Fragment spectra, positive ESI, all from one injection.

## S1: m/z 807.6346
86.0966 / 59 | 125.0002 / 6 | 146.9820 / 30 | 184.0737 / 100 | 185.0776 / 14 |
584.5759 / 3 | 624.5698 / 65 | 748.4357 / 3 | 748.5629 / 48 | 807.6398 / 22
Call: Tentative composition C45H89N2NaO6P+.
Peaks:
  807.6398 C45H89N2NaO6P+ (precursor)
  748.5629 C42H80NNaO6P+ (loss of C3H9N)
  624.5698 C40H75NNaO2+
  146.9820 C2H5NaO4P+
  86.0966 C5H12N+

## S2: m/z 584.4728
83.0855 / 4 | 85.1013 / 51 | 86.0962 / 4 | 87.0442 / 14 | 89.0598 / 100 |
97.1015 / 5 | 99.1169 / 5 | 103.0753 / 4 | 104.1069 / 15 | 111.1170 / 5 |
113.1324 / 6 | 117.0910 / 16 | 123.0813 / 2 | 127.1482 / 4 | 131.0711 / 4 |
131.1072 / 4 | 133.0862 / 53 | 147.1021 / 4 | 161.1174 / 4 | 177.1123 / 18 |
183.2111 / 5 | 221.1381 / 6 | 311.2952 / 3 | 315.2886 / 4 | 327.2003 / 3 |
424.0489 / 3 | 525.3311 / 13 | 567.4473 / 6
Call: [M+NH4]+ of C30H62O9; a weak lead is CCCCCCCCCCCCCCOCCOCCOCCOCCOCCOCCOCCOCCO or something close to it. Likely class: Organooxygen compounds.
Chance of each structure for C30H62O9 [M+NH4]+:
  CCCCCCCCCCCCCCOCCOCCOCCOCCOCCOCCOCCOCCO (0.62)
  not listed (0.38)
Peaks:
  567.4473 C30H63O9+ (loss of NH3)
  221.1381 C10H21O5+
  183.2111 C13H27+
  177.1123 C8H17O4+
  147.1021 C7H15O3+
  133.0862 C6H13O3+
  131.0711 C6H11O3+
  117.0910 C6H13O2+
  113.1324 C8H17+
  111.1170 C8H15+
  99.1169 C7H15+
  97.1015 C7H13+
  89.0598 C4H9O2+
  87.0442 C4H7O2+
  85.1013 C6H13+

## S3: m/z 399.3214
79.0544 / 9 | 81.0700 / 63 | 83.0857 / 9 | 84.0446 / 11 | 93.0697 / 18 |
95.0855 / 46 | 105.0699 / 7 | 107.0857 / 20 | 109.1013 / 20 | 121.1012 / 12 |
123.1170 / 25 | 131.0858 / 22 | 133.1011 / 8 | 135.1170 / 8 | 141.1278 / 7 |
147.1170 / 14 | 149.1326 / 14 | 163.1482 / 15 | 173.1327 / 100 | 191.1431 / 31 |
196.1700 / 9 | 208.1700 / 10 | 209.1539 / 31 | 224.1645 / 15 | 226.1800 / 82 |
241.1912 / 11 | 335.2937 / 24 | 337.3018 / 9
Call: Tentative composition C22H43N2O4+. A better scan would help confirm this.
Peaks:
  241.1912 C13H25N2O2+
  226.1800 C13H24NO2+
  224.1645 C13H22NO2+
  209.1539 C13H21O2+
  208.1700 C13H22NO+
  196.1700 C12H22NO+
  191.1431 C13H19O+
  173.1327 C13H17+
  163.1482 C12H19+
  149.1326 C11H17+
  147.1170 C11H15+
  141.1278 C9H17O+
  135.1170 C10H15+
  133.1011 C10H13+
  131.0858 C10H11+
  123.1170 C9H15+
  121.1012 C9H13+
  109.1013 C8H13+
  107.0857 C8H11+
  105.0699 C8H9+
  95.0855 C7H11+
  93.0697 C7H9+
  84.0446 C4H6NO+
  83.0857 C6H11+
  81.0700 C6H9+
  79.0544 C6H7+

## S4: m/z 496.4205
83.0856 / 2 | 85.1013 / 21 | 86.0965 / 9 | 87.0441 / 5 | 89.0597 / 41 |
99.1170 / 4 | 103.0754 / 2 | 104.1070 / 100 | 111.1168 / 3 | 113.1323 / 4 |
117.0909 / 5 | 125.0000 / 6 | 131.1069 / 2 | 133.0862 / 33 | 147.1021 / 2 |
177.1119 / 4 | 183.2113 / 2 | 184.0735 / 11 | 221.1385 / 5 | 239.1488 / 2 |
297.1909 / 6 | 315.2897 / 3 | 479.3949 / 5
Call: Tentative composition C26H58NO7+. A better scan would help confirm this.
Peaks:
  479.3949 C26H55O7+ (loss of NH3)
  297.1909 C13H29O7+
  117.0909 C6H13O2+
  99.1170 C7H15+
  87.0441 C4H7O2+
  85.1013 C6H13+

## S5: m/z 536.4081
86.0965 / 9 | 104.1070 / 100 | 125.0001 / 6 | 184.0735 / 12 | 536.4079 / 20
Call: Probably LPC O-20:1, C28H58NO6P, as [M+H]+.
Peaks:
  536.4079 C28H59NO6P+ (precursor)
  184.0735 C5H15NO4P+
  125.0001 C2H6O4P+
  104.1070 C5H14NO+
  86.0965 C5H12N+

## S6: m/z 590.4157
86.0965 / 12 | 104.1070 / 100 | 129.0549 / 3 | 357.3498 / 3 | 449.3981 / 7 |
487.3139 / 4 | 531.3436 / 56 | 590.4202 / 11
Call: Likely formula C31H60NO7P ([M+H]+, ion C31H61NO7P+). A better scan would help confirm this.
Peaks:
  590.4202 C31H61NO7P+ (precursor)
  104.1070 C5H14NO+
  86.0965 C5H12N+

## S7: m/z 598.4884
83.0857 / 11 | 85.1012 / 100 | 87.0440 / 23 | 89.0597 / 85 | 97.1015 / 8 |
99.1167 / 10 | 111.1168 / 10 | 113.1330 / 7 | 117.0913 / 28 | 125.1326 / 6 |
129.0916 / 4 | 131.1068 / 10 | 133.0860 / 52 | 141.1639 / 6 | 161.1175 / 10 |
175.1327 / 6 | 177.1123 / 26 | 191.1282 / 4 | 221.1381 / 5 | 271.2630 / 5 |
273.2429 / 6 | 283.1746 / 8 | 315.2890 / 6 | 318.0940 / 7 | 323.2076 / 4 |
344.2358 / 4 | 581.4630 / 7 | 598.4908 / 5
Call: Likely formula C31H64O9 ([M+NH4]+, ion C31H68NO9+).
Chance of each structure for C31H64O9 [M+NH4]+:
  CCCCCCCCCCCCOCCOCCOCCOCCOCCOCCOCCOCCOC(C)C (0.09)
  CCCCCCCCCCCCOCC(C)OCC(C)OCC(C)OCCOCCOCCOCCOCCO (0.04)
  not listed (0.87)
Peaks:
  598.4908 C31H68NO9+ (precursor)
  581.4630 C31H65O9+ (loss of NH3)
  323.2076 C15H31O7+
  315.2890 C19H39O3+
  273.2429 C16H33O3+
  271.2630 C17H35O2+
  191.1282 C9H19O4+
  175.1327 C9H19O3+
  161.1175 C8H17O3+
  141.1639 C10H21+
  131.1068 C7H15O2+
  129.0916 C7H13O2+
  125.1326 C9H17+
  117.0913 C6H13O2+
  113.1330 C8H17+
  111.1168 C8H15+
  99.1167 C7H15+
  97.1015 C7H13+
  87.0440 C4H7O2+
  85.1012 C6H13+
  83.0857 C6H11+

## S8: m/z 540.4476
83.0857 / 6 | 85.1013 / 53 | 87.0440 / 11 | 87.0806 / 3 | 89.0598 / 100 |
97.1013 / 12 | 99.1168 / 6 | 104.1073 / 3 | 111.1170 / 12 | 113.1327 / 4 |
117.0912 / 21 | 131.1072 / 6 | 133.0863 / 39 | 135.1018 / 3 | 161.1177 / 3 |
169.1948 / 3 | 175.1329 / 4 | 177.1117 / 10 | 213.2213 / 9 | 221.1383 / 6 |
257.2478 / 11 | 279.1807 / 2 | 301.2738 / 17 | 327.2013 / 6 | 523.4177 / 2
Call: [M+NH4]+ of C28H58O8; a weak lead is CCCCCCCCCCCCCCOCCOCCOCCOCCOCCOCCOCCO or something close to it. Likely class: Organooxygen compounds.
Chance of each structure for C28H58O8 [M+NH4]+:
  CCCCCCCCCCCCCCOCCOCCOCCOCCOCCOCCOCCO (0.16)
  CCCCCCCCCCCCOCC(C)OCC(C)OCCOCCOCCOCCOCCO (0.06)
  not listed (0.78)
Peaks:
  327.2013 C14H31O8+
  257.2478 C16H33O2+
  213.2213 C14H29O+
  175.1329 C9H19O3+
  131.1072 C7H15O2+
  117.0912 C6H13O2+
  113.1327 C8H17+
  111.1170 C8H15+
  99.1168 C7H15+
  97.1013 C7H13+
  87.0440 C4H7O2+
  85.1013 C6H13+
  83.0857 C6H11+

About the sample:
Acquired on: Q Exactive
Preparation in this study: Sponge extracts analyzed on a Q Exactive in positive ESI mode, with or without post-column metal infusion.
Method: positive mode, no metal infusion
Material: sponge extract
Study: 06102022 QE pos-mode
Repository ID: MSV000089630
